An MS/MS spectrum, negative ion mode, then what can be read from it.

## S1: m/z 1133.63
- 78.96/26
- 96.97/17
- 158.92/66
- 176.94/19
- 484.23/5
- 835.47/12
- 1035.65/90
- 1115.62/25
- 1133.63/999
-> Ion formula probably C52H99N2O20P2-.
Structure candidates for C52H100N2O20P2 [M-H]-, most likely first: Triacyl lipid A, CCCCCCCCCCCC(=O)OC(CCCCCCCCCCC)CC(=O)NC1C(OCC2OC(OP(=O)(O)O)C(NC(=O)CC(O)CCCCCCCCCCC)C(O)C2O)OC(CO)C(OP(=O)(O)O)C1O 0.39; CCCCCCCCCCCC(O)CC(=O)NC1C(OP(=O)(O)O)OC(COC2OC(CO)C(OP(=O)(O)O)C(O)C2NC(=O)CC(CCCCCCCCCCC)C(CCCCCCCCCC)C(=O)O)C(O)C1O 0.05; other 0.56
